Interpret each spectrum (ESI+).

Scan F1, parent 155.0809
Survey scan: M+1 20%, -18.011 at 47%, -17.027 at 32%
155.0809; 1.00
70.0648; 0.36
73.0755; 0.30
Ion C7H11N2O2+, likely [M+H]+ of C7H10N2O2; structure open. A better scan would help confirm this. Confidence 0.73. RT 3.0 min. CE 35.
Ranked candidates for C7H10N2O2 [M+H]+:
  Cyclo-prolylglycine, O=C1NCC(=O)N2CCCC12 (0.32)
  not listed (0.68)
Peaks:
  m/z 155.0809 C7H11N2O2+ (precursor)
  m/z 73.0755 C3H9N2+ loss of C4H2O2
  m/z 70.0648 C4H8N+ loss of C3H3NO2

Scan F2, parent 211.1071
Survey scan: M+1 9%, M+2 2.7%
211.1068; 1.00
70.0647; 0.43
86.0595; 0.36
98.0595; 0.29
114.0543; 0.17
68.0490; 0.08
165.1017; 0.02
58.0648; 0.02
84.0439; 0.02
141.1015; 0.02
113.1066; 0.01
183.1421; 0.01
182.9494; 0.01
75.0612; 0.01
[M+H]+ of C10H14N2O3; a weak lead is Cyclic-Pro-hyp, O=C1C2CC(O)CN2C(=O)C2CCCN12 or something close to it. Likely class: Carboxylic acids and derivatives. Confidence 0.59. RT 3.0 min. CE 35.
Ranked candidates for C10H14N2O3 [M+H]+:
  Cyclic-Pro-hyp, O=C1C2CC(O)CN2C(=O)C2CCCN12 (0.59)
  not listed (0.41)
Peaks:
  m/z 211.1068 C10H15N2O3+ (precursor)
  m/z 165.1017 C9H13N2O+ loss of CH2O2
  m/z 114.0543 C5H8NO2+ loss of C5H7NO
  m/z 98.0595 C5H8NO+
  m/z 86.0595 C4H8NO+
  m/z 84.0439 C4H6NO+
  m/z 70.0647 C4H8N+
  m/z 68.0490 C4H6N+
  m/z 58.0648 C3H8N+

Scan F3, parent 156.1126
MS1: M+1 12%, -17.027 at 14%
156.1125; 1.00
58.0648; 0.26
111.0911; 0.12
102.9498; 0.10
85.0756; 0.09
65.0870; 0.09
Ion C7H14N3O+, likely [M+H]+ of C7H13N3O; structure open. Confidence 0.72. RT 3.0 min. CE 35.
Ranked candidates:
  C[N+]1(CCNC=O)C=NCC1 as [M]+ (0.08)
  2,3,4,4a,6,7,8,8a-octahydro-1H-pyrido[3,4-b]pyrazin-5-one, O=C1NCCC2NCCNC12 as [M+H]+ (0.04)
  1,2,3,6,7,8,9,9a-octahydropyrazino[1,2-a]pyrazin-4-one, O=C1CNCC2CNCCN12 as [M+H]+ (0.03)
  not listed (0.85)
Peaks:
  m/z 156.1125 C7H14N3O+ (precursor)
  m/z 111.0911 C6H11N2+ loss of CH3NO
  m/z 85.0756 C4H9N2+ loss of C3H5NO
  m/z 58.0648 C3H8N+ loss of C4H6N2O

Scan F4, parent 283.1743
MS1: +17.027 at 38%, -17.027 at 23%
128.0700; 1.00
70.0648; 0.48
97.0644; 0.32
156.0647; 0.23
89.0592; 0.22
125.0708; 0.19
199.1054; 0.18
No confident match or formula. RT 3.1 min. CE 35.

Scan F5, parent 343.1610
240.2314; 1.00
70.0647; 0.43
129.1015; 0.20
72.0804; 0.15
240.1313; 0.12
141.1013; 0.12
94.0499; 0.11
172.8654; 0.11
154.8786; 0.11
Best ion formula, uncertain: C14H23N4O6+. A better scan would help confirm this. Some main peaks are unassigned, so the spectrum may be mixed. RT 3.1 min. CE 35.

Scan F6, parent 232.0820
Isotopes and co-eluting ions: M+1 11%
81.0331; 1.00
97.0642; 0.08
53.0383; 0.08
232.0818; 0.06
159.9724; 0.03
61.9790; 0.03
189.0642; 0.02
Best ion formula, uncertain: C10H10N5O2+. Confidence 0.51. RT 3.1 min. CE 35.
Ranked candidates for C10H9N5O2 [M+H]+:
  N2-(Furan-2-yl)methyl-guanine, O=c1[nH]c(NCc2ccco2)nc2nc[nH]c12 (0.49)
  not listed (0.51)
Peaks:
  m/z 232.0818 C10H10N5O2+ (precursor)
  m/z 81.0331 C5H5O+
  m/z 53.0383 C4H5+

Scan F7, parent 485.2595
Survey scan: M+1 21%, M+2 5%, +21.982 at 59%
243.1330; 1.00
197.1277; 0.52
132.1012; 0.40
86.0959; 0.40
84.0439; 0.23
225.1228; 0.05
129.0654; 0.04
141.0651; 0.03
Best ion formula, uncertain: C22H37N4O8+. Likely class: Carboxylic acids and derivatives. Confidence 0.90. RT 3.1 min. CE 35.
Peaks:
  m/z 243.1330 C11H19N2O4+
  m/z 225.1228 C11H17N2O3+
  m/z 197.1277 C10H17N2O2+
  m/z 132.1012 C6H14NO2+
  m/z 86.0959 C5H12N+
  m/z 84.0439 C4H6NO+

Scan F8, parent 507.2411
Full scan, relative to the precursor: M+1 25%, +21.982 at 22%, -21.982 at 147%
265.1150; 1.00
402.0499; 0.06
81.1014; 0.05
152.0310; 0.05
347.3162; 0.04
Best ion formula, uncertain: C22H36N4NaO8+. A better scan would help confirm this. Confidence 0.71. RT 3.1 min. CE 35.
Peaks:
  m/z 265.1150 C11H18N2NaO4+
  m/z 152.0310 C5H7NNaO3+

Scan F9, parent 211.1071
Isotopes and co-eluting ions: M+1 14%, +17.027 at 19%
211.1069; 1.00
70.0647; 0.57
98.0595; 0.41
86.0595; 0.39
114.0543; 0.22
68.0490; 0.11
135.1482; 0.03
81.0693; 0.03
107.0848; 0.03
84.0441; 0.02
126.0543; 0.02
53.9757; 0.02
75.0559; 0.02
[M+H]+ of C10H14N2O3; a weak lead is Cyclic-Pro-hyp, O=C1C2CC(O)CN2C(=O)C2CCCN12 or something close to it. Likely class: Carboxylic acids and derivatives. Confidence 0.59. RT 3.1 min. CE 35.
Ranked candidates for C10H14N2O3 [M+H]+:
  Cyclic-Pro-hyp, O=C1C2CC(O)CN2C(=O)C2CCCN12 (0.59)
  not listed (0.41)
Peaks:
  m/z 211.1069 C10H15N2O3+ (precursor)
  m/z 126.0543 C6H8NO2+ loss of C4H7NO
  m/z 114.0543 C5H8NO2+ loss of C5H7NO
  m/z 107.0848 C8H11+
  m/z 98.0595 C5H8NO+
  m/z 86.0595 C4H8NO+
  m/z 84.0441 C4H6NO+
  m/z 81.0693 C6H9+
  m/z 70.0647 C4H8N+
  m/z 68.0490 C4H6N+

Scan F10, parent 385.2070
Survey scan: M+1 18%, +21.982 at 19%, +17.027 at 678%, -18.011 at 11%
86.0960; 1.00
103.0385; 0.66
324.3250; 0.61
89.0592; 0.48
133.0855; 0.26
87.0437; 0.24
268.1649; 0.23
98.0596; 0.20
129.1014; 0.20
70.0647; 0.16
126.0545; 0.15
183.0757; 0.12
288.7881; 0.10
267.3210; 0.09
Ion C17H29N4O6+, likely [M+H]+ of C17H28N4O6; structure open. Another ion of the same compound would help confirm this. Confidence 0.73. RT 3.2 min. CE 35.
Peaks:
  m/z 268.1649 C13H22N3O3+
  m/z 183.0757 C8H11N2O3+
  m/z 133.0855 C6H13O3+
  m/z 129.1014 C6H13N2O+
  m/z 126.0545 C6H8NO2+
  m/z 103.0385 C4H7O3+
  m/z 98.0596 C5H8NO+
  m/z 89.0592 C4H9O2+
  m/z 87.0437 C4H7O2+
  m/z 86.0960 C5H12N+
  m/z 70.0647 C4H8N+

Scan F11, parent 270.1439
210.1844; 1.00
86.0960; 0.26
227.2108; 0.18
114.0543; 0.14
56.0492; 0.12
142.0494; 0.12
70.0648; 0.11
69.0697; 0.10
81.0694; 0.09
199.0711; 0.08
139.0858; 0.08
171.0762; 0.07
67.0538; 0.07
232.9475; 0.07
Best ion formula, uncertain: C12H20N3O4+. A better scan would help confirm this. Some main peaks are unassigned, so the spectrum may be mixed. The spectrum may be mixed. RT 3.2 min. CE 35.

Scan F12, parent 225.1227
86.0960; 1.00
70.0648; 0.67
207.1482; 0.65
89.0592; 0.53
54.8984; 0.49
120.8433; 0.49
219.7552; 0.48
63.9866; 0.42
Best ion formula, uncertain: C11H17N2O3+. The spectrum may be mixed. RT 3.2 min. CE 35.

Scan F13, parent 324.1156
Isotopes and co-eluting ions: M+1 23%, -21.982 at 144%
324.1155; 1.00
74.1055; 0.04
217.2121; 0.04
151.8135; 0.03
Ion formula C12H19N3NaO6+; adduct and structure open. Another ion of the same compound would help confirm this. RT 3.2 min. CE 35.

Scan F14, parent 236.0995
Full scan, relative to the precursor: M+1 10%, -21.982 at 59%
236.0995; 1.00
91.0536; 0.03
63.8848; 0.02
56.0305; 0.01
Best ion formula, uncertain: C9H15N3NaO3+. A better scan would help confirm this. Confidence 0.80. RT 3.2 min. CE 35.
Peaks:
  m/z 236.0995 C9H15N3NaO3+ (precursor)
  m/z 91.0536 C7H7+

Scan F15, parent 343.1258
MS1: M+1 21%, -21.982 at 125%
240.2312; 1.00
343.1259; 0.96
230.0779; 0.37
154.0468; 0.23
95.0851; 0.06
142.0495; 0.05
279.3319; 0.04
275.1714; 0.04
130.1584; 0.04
Ion formula C16H20N2NaO5+; adduct and structure open. Another ion of the same compound would help confirm this. RT 3.2 min. CE 35.

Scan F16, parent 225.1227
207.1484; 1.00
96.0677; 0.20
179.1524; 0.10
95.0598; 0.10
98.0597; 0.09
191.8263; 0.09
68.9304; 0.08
Best ion formula, uncertain: C11H17N2O3+. A better scan would help confirm this. Some main peaks are unassigned, so the spectrum may be mixed. The spectrum may be mixed. RT 3.3 min. CE 35.

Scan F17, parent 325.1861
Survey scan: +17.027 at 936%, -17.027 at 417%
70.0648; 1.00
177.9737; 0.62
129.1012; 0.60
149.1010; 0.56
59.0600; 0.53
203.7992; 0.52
Ion C15H25N4O4+, likely [M+H]+ of C15H24N4O4; structure open. A better scan would help confirm this. Confidence 0.87. RT 3.3 min. CE 35.
Ranked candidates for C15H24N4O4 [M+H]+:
  CC(NC(=O)C1CCCN1C=O)C(=O)NCC(=O)N1CCCC1 (in silico) (0.14)
  not listed (0.86)
Peaks:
  m/z 129.1012 C6H13N2O+
  m/z 70.0648 C4H8N+
  m/z 59.0600 C2H7N2+

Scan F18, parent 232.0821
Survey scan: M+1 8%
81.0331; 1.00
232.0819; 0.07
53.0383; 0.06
Ion C10H10N5O2+, likely [M+H]+ of C10H9N5O2; structure open. Confidence 0.89. RT 3.3 min. CE 35.
Peaks:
  m/z 232.0819 C10H10N5O2+ (precursor)
  m/z 81.0331 C5H5O+
  m/z 53.0383 C4H5+

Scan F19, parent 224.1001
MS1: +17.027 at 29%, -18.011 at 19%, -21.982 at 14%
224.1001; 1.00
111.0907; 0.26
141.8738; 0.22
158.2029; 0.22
Best ion formula, uncertain: C8H15N3NaO3+. Another ion of the same compound would help confirm this. RT 3.3 min. CE 35.

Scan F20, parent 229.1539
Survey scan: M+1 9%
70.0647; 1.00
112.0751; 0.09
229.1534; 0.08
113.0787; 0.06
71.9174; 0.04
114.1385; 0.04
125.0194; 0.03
Best ion formula, uncertain: C11H21N2O3+. Confidence 0.85. RT 3.3 min. CE 35.
Peaks:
  m/z 229.1534 C11H21N2O3+ (precursor)
  m/z 112.0751 C6H10NO+
  m/z 70.0647 C4H8N+

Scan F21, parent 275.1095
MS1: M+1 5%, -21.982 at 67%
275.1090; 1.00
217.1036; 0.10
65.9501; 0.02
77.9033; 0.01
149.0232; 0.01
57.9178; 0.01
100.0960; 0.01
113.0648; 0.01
Best ion formula, uncertain: C10H20NaO7+. A better scan would help confirm this. Confidence 0.87. RT 3.3 min. CE 35.
Peaks:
  m/z 275.1090 C10H20NaO7+ (precursor)
  m/z 217.1036 C8H18NaO5+ loss of C2H2O2

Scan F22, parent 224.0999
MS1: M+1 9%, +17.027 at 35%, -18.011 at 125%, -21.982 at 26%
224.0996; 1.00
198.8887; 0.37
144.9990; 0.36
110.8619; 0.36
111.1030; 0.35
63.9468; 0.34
Ion formula C8H15N3NaO3+; adduct and structure open. Another ion of the same compound would help confirm this. Some main peaks are unassigned, so the spectrum may be mixed. RT 3.3 min. CE 35.

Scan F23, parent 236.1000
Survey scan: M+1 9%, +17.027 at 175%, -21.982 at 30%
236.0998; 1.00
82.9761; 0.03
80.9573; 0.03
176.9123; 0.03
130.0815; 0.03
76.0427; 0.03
Ion formula C9H15N3NaO3+; adduct and structure open. Another ion of the same compound would help confirm this. RT 3.3 min. CE 35.

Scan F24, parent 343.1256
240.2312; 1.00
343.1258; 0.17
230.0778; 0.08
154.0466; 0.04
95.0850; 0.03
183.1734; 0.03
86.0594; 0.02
Ion formula C16H20N2NaO5+; adduct and structure open. Another ion of the same compound would help confirm this. Some main peaks are unassigned, so the spectrum may be mixed. The spectrum may be mixed. RT 3.4 min. CE 35.

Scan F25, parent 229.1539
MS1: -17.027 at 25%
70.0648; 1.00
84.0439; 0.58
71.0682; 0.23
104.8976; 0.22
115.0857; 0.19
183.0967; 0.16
Best ion formula, uncertain: C11H21N2O3+. Likely class: Carboxylic acids and derivatives. Confidence 0.74. RT 3.4 min. CE 35.
Ranked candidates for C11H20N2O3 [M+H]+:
  Pro-ile, CCC(C)C(NC(=O)C1CCCN1)C(=O)O (0.49)
  not listed (0.51)
Peaks:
  m/z 115.0857 C5H11N2O+
  m/z 84.0439 C4H6NO+
  m/z 70.0648 C4H8N+

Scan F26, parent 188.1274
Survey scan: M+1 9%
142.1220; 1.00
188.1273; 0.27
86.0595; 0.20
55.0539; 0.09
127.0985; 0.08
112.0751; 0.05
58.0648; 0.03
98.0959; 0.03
[M+H]+ of C9H17NO3; probably 4-methyl-2-(2-oxopropylamino)pentanoic acid, CC(=O)CNC(CC(C)C)C(=O)O or a near isomer. Likely class: Carboxylic acids and derivatives. Confidence 0.73. RT 3.4 min. CE 35.
Ranked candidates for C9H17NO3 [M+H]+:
  4-methyl-2-(2-oxopropylamino)pentanoic acid, CC(=O)CNC(CC(C)C)C(=O)O (0.73)
  CC(C)CC(NC(C)C=O)C(=O)O (0.06)
  not listed (0.21)
Peaks:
  m/z 188.1273 C9H18NO3+ (precursor)
  m/z 142.1220 C8H16NO+ loss of CH2O2
  m/z 112.0751 C6H10NO+ loss of C3H8O2
  m/z 86.0595 C4H8NO+
  m/z 55.0539 C4H7+

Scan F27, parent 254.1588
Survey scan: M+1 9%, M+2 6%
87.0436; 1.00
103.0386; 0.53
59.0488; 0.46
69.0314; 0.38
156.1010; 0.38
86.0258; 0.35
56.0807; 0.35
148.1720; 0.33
Best ion formula, uncertain: C10H24NO6+. Confidence 0.81. RT 3.4 min. CE 35.
Ranked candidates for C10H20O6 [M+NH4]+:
  COCC1OC(O)C(OC)C(OC)C1OC (0.12)
  not listed (0.88)
Peaks:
  m/z 156.1010 C8H14NO2+ loss of C2H10O4
  m/z 103.0386 C4H7O3+
  m/z 87.0436 C4H7O2+
  m/z 59.0488 C3H7O+

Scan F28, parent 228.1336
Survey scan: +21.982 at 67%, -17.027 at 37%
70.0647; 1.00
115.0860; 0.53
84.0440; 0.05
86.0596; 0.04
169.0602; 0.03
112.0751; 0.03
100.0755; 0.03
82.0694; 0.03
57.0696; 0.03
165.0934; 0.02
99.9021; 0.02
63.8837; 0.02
[M+H]+ of C10H17N3O3; a weak lead is 1-[2-(propanoylamino)acetyl]pyrrolidine-2-carboxamide, CCC(=O)NCC(=O)N1CCCC1C(N)=O or something close to it. Confidence 0.50. RT 3.4 min. CE 35.
Ranked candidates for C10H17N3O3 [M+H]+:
  1-[2-(propanoylamino)acetyl]pyrrolidine-2-carboxamide, CCC(=O)NCC(=O)N1CCCC1C(N)=O (0.50)
  not listed (0.50)
Peaks:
  m/z 115.0860 C5H11N2O+
  m/z 86.0596 C4H8NO+
  m/z 84.0440 C4H6NO+
  m/z 70.0647 C4H8N+

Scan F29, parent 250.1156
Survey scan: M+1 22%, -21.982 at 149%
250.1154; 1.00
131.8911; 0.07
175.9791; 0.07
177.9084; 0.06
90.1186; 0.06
Ion formula C10H17N3NaO3+; adduct and structure open. Another ion of the same compound would help confirm this. RT 3.4 min. CE 35.

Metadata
Organism: Homo sapiens
Instrument: Obitrap ID-X Tribrid
Decomposition stage: Fresh
Material: tibial bone
Clinical group: deceased body donor
Method: HILIC, positive ESI, metabolomics
Time: 2-10 days (fresh, pre-placement)
Dataset: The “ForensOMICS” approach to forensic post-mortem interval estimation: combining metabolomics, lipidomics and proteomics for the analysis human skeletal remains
